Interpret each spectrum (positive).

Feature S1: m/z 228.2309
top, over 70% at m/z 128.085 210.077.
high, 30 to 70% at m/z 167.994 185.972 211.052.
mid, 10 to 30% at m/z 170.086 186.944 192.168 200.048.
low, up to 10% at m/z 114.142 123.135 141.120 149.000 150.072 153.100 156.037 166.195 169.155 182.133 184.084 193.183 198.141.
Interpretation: Ion formula probably C14H30NO+. Some main peaks are unassigned, so the spectrum may be mixed. tR 5150 s.

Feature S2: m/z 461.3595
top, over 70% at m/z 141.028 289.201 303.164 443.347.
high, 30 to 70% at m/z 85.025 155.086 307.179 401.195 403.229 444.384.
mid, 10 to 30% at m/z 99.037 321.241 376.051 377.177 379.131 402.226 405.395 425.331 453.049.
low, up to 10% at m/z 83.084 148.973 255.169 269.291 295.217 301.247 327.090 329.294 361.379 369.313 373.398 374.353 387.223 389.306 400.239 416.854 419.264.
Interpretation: Ion formula probably C29H49O4+. Some main peaks are unassigned, so the spectrum may be mixed. tR 5203 s.

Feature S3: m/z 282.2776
top, over 70% at m/z 282.278 [C18H36NO+ (precursor)].
high, 30 to 70% at m/z 247.242 [C18H31+] 265.252 [C18H33O+].
mid, 10 to 30% at m/z 97.101 [C7H13+] 135.117 [C10H15+].
low, up to 10% at m/z 95.085 [C7H11+] 97.064 [C6H9O+] 100.075 [C5H10NO+] 107.085 [C8H11+] 109.101 [C8H13+] 111.080 [C7H11O+] 111.116 [C8H15+] 114.091 [C6H12NO+] 121.101 [C9H13+] 123.117 [C9H15+] 125.096 [C8H13O+] 125.132 [C9H17+] 128.107 [C7H14NO+] 137.132 [C10H17+] 139.112 [C9H15O+] 142.122 [C8H16NO+] 149.132 [C11H17+] 151.148 [C11H19+] 153.127 [C10H17O+] 156.138 [C9H18NO+] 163.148 165.164 [C12H21+] 167.143 [C11H19O+] 170.154 [C10H20NO+] 177.163 181.158 [C12H21O+] 184.169 [C11H22NO+] 191.179 198.185 [C12H24NO+] 212.201 [C13H26NO+] 226.216 [C14H28NO+].
Interpretation: A weak lead: FA 18:1 amide, C18H35NO, [M+H]+. Estimated probability 0.61. tR 5156 s.

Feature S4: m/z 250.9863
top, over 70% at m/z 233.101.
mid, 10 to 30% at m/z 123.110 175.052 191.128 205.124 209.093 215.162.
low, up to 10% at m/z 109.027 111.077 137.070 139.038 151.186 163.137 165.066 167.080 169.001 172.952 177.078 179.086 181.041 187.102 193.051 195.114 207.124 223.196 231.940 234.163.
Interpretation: Likely inorganic or metal-containing ion. This scan alone may not settle the call. Estimated probability 0.78. tR 5197 s.

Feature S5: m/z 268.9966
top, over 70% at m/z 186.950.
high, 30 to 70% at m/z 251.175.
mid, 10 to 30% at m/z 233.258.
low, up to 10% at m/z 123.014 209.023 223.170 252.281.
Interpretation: Likely salt cluster ion: C6H9O6Na4+. This scan alone may not settle the call. Estimated probability 0.95. tR 5152 s.

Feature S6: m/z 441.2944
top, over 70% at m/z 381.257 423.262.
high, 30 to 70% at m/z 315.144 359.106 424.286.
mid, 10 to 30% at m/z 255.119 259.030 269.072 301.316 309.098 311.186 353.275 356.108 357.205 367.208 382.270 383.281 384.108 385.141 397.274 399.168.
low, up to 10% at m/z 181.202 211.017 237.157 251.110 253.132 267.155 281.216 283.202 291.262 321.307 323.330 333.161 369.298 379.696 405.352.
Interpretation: Ion formula probably C26H42NaO4+. This scan alone may not settle the call. tR 5145 s.

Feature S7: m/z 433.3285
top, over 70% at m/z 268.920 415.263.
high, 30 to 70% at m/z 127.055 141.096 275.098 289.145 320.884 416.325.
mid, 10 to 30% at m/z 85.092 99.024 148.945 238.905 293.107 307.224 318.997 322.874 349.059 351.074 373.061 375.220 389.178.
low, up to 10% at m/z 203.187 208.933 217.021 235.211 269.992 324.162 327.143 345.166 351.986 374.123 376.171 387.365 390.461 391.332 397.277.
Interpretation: Ion formula probably C27H45O4+. This scan alone may not settle the call. Some main peaks are unassigned, so the spectrum may be mixed. tR 5137 s.

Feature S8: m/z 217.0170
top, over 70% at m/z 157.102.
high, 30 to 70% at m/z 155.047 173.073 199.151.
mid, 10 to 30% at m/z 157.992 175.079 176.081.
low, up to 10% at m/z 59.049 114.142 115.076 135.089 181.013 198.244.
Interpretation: Small ions: 59.049 C3H7O+. No confident formula. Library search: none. tR 5160 s.

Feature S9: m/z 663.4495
top, over 70% at m/z 495.265 [C30H40O4P+] 551.327 [C34H48O4P+].
mid, 10 to 30% at m/z 439.202 [C26H32O4P+] 607.389 [C38H56O4P+].
Interpretation: [M+H]+ of C42H63O4P; best candidate, uncertain: Tris(2,4-di-tert-butylphenyl)phosphate, CC(C)(C)c1ccc(OP(=O)(Oc2ccc(C(C)(C)C)cc2C(C)(C)C)Oc2ccc(C(C)(C)C)cc2C(C)(C)C)c(C(C)(C)C)c1. Likely class: Organic phosphoric acids and derivatives. Estimated probability 0.54. tR 5193 s.
Chance of each structure for C42H63O4P [M+H]+: Tris(2,4-di-tert-butylphenyl)phosphate, CC(C)(C)c1ccc(OP(=O)(Oc2ccc(C(C)(C)C)cc2C(C)(C)C)Oc2ccc(C(C)(C)C)cc2C(C)(C)C)c(C(C)(C)C)c1 (0.54); tris(3,5-ditert-butylphenyl) phosphate, CC(C)(C)c1cc(OP(=O)(Oc2cc(C(C)(C)C)cc(C(C)(C)C)c2)Oc2cc(C(C)(C)C)cc(C(C)(C)C)c2)cc(C(C)(C)C)c1 (0.04); none of these (0.42)

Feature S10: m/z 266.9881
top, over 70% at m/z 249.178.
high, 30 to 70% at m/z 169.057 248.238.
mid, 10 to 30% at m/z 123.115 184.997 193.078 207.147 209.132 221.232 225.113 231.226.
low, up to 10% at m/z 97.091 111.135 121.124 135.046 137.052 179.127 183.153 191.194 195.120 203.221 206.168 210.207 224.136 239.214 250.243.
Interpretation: Likely inorganic or metal-containing ion. This scan alone may not settle the call. Estimated probability 0.78. tR 5159 s.

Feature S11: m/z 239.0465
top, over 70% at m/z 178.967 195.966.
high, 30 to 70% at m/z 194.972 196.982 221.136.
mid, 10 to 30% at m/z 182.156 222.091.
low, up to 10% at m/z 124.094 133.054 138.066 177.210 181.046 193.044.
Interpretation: Likely inorganic or metal-containing ion. This scan alone may not settle the call. Estimated probability 0.78. tR 5144 s.

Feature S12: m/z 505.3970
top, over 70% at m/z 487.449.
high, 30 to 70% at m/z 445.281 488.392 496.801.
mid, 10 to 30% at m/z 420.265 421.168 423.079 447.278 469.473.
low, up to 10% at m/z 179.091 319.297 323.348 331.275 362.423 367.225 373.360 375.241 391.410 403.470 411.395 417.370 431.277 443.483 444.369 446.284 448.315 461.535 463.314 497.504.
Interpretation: Ion formula probably C30H53N2O4+. This scan alone may not settle the call. tR 5177 s.

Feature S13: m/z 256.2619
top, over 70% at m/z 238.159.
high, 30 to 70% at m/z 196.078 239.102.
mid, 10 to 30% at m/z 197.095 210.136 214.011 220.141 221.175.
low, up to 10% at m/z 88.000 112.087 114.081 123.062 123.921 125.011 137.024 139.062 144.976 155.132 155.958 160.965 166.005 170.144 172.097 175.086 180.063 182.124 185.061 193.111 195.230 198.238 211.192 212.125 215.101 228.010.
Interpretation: Ion formula probably C16H34NO+. Some main peaks are unassigned, so the spectrum may be mixed. tR 5200 s.

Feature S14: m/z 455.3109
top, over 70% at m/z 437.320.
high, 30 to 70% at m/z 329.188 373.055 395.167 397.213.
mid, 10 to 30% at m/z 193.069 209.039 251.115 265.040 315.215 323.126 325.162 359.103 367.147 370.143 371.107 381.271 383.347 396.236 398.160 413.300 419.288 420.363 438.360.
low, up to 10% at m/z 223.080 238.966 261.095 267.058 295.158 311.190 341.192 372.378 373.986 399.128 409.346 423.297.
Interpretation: Ion formula probably C27H44NaO4+. Another ion of the same compound would help confirm this. tR 5184 s.

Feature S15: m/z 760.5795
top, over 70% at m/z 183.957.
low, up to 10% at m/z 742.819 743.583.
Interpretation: Ion formula probably C42H83NO8P+. This scan alone may not settle the call. tR 5180 s.

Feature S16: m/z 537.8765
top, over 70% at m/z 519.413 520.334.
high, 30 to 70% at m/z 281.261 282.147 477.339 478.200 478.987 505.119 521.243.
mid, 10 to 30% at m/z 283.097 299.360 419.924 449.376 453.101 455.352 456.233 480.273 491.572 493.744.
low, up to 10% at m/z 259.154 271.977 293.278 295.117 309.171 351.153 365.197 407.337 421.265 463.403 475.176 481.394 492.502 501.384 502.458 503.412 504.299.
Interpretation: Likely inorganic or metal-containing ion. This scan alone may not settle the call. Estimated probability 0.78. tR 5149 s.

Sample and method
Organism or sample type: Homo sapiens
Instrument: LTQ Orbitrap Velos
Preparation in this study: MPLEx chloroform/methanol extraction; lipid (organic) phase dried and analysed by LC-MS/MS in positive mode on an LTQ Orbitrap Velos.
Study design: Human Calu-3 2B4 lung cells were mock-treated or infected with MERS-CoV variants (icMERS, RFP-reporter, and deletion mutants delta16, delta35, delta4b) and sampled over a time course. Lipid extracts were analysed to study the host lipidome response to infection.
Sample metadata: method: lipidomics, positive mode; material: Calu-3 2B4 cells; treatment: MERS-CoV delta16 mutant infection; time: 3 hours
Dataset: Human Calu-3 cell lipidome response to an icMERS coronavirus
